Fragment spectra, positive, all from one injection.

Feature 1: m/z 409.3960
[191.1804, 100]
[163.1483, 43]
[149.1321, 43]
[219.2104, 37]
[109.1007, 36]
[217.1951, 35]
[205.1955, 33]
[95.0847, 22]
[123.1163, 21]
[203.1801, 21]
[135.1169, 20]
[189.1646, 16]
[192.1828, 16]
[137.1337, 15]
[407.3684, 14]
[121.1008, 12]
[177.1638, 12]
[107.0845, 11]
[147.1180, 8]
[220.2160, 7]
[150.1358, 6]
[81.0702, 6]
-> Low-mass fragments fit 137.1337 C10H17+, 81.0702 C6H9+. No confident formula. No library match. Elutes at 1188 s.

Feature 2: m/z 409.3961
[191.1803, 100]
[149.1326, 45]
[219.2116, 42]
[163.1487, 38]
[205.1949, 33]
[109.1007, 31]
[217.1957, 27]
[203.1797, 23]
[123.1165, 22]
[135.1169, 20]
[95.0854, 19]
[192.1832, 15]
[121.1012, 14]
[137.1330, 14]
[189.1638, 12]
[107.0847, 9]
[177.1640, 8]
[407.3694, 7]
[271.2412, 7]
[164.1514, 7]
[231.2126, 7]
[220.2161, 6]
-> Low-mass fragments fit 163.1487 C12H19+, 137.1330 C10H17+. No confident formula. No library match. Elutes at 1183 s.

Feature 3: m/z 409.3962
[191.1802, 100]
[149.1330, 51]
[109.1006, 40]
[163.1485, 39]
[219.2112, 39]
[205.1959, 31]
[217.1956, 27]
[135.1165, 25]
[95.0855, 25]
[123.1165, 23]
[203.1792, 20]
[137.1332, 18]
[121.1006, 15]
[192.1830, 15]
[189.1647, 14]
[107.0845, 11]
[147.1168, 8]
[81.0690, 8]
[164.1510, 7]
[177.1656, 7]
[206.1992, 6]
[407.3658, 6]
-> Low-mass fragments fit 163.1485 C12H19+, 149.1330 C11H17+, 137.1332 C10H17+. No confident formula. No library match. Elutes at 1196 s.

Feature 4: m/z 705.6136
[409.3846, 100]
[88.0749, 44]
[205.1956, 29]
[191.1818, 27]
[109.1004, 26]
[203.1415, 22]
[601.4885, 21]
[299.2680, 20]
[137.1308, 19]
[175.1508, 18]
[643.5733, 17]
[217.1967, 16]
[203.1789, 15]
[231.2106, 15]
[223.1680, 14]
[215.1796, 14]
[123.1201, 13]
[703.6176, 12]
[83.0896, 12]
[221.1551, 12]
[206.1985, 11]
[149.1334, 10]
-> Low-mass fragments fit 149.1334 C11H17+, 88.0749 C4H10NO+. No confident formula. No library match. Elutes at 1192 s.

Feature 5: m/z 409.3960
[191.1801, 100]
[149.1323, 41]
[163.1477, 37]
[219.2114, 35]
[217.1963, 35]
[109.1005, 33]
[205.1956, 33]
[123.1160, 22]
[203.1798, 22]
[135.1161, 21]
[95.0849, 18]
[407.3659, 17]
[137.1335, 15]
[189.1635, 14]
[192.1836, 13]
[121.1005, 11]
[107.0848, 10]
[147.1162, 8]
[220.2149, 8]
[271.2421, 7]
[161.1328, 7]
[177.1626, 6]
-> Low-mass fragments fit 137.1335 C10H17+. No confident formula. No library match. Elutes at 1186 s.

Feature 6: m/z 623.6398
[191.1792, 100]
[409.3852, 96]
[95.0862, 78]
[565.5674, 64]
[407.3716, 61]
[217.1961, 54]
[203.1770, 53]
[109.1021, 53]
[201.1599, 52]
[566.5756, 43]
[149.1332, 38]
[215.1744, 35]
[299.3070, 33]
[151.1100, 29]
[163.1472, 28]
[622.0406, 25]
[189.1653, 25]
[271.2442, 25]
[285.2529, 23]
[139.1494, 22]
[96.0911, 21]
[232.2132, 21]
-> Low-mass fragments fit 149.1332 C11H17+, 139.1494 C10H19+, 109.1021 C8H13+, 95.0862 C7H11+. No confident formula. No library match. Elutes at 1195 s.

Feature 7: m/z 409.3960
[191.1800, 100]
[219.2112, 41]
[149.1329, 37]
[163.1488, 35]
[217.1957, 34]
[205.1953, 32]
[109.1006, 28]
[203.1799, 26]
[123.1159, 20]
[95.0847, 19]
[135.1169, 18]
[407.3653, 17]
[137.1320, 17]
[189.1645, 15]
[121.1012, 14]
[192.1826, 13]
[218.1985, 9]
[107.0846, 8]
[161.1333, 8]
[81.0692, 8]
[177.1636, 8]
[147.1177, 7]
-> Low-mass fragments fit 163.1488 C12H19+, 149.1329 C11H17+. No confident formula. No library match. Elutes at 1187 s.

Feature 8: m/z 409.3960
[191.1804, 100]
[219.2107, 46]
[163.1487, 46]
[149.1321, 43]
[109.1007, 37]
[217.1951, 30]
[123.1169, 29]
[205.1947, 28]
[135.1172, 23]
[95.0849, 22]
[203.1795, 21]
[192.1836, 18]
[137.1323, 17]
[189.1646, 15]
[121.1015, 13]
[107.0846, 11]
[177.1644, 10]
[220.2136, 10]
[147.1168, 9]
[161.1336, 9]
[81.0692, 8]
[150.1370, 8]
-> Low-mass fragments fit 163.1487 C12H19+, 135.1172 C10H15+. No confident formula. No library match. Elutes at 1195 s.

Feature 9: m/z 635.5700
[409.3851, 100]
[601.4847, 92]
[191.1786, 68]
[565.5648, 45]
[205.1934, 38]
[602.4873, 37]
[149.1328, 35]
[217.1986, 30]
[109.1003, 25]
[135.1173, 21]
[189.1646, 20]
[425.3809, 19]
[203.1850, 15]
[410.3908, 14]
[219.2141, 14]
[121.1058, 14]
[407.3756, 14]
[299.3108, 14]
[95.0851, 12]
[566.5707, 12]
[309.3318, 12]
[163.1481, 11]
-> Tentative composition C44H75O2+. A better scan would help confirm this. Elutes at 1197 s.
Peaks: m/z 95.0851 C7H11+ | m/z 109.1003 C8H13+ | m/z 135.1173 C10H15+ | m/z 149.1328 C11H17+ | m/z 163.1481 C12H19+ | m/z 189.1646 C14H21+ | m/z 205.1934 C15H25+ | m/z 409.3851 C30H49+ | m/z 425.3809 C30H49O+ | m/z 565.5648 C41H73+ (loss of C3H2O2)

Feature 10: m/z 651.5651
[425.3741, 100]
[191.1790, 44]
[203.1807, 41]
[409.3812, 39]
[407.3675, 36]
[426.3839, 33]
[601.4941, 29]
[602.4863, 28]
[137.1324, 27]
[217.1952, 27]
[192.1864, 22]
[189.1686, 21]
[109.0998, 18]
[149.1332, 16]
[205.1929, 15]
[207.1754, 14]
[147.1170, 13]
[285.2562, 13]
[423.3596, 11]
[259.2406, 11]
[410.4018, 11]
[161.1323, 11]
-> Tentative composition C39H75N2O5+. This ion alone may not settle the call. Elutes at 1184 s.
Peaks: m/z 109.0998 C8H13+ | m/z 137.1324 C10H17+ | m/z 147.1170 C11H15+ | m/z 149.1332 C11H17+ | m/z 161.1323 C12H17+ | m/z 203.1807 C15H23+ | m/z 207.1754 C14H23O+ | m/z 217.1952 C16H25+ | m/z 409.3812 C25H49N2O2+ | m/z 410.4018 C26H52NO2+ | m/z 423.3596 C25H47N2O3+ | m/z 425.3741 C25H49N2O3+

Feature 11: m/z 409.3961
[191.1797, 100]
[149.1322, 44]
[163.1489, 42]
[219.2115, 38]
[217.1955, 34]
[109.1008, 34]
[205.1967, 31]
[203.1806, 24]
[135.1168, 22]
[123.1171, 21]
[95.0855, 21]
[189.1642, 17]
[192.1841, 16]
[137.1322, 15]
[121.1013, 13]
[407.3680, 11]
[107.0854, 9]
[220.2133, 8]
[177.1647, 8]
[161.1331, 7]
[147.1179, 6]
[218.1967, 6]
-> Low-mass fragments fit 163.1489 C12H19+, 123.1171 C9H15+. No confident formula. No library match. Elutes at 1197 s.

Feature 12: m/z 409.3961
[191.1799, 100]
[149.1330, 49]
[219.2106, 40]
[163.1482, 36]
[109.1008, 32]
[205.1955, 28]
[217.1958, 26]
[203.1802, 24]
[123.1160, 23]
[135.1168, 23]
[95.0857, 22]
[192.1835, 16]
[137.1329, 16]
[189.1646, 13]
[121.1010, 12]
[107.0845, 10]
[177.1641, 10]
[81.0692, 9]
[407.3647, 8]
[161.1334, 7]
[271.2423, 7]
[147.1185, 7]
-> Low-mass fragments fit 149.1330 C11H17+, 137.1329 C10H17+. No confident formula. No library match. Elutes at 1184 s.

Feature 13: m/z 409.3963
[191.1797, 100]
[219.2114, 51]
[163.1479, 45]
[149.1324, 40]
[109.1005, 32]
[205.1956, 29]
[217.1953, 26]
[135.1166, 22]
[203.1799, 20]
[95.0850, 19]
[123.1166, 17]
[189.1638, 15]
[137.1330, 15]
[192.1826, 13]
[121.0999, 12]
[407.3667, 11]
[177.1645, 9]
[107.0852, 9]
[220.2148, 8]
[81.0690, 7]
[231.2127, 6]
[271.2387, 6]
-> Low-mass fragments fit 137.1330 C10H17+. No confident formula. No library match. Elutes at 1190 s.

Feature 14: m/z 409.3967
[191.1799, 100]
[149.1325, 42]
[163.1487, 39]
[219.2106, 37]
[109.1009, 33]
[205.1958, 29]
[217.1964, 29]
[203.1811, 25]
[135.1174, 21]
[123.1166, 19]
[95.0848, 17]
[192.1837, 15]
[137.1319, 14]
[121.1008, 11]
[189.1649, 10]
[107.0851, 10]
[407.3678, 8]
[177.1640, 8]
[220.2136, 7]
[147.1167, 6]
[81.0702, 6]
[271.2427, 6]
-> Low-mass fragments fit 163.1487 C12H19+, 135.1174 C10H15+, 81.0702 C6H9+. No confident formula. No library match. Elutes at 1183 s.

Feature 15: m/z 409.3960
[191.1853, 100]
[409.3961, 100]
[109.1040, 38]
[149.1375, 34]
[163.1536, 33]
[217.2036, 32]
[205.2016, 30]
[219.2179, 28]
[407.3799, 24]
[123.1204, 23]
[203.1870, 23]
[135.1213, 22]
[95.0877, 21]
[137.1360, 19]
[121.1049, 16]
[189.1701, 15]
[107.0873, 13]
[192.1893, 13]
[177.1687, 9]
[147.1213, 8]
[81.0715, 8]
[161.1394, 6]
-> Low-mass fragments fit 163.1536 C6H19N4O+, 161.1394 C6H17N4O+, 149.1375 C5H17N4O+, 81.0715 C6H9+. No confident formula. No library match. Elutes at 1202 s.

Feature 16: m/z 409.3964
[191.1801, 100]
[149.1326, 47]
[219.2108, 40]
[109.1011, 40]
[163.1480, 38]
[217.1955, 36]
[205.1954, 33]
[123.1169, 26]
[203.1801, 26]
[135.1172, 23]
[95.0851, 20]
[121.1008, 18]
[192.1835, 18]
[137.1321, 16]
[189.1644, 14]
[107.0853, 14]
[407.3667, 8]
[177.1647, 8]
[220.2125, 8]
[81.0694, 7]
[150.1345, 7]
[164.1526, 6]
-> Low-mass fragments fit 149.1326 C11H17+, 135.1172 C10H15+. No confident formula. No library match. Elutes at 1185 s.

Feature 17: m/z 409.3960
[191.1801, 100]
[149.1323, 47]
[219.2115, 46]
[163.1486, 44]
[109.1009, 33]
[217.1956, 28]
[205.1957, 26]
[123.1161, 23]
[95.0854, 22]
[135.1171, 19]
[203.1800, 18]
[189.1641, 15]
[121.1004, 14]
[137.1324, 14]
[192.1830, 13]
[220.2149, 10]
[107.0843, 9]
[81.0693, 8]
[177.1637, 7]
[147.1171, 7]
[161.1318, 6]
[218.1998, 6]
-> Low-mass fragments fit 163.1486 C12H19+, 135.1171 C10H15+. No confident formula. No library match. Elutes at 1191 s.

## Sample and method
Source given for the study: eudicotyledons
Acquired on: Maxis II q-TOF
Preparation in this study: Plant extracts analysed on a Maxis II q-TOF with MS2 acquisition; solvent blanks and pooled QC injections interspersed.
Title: Various plant parts
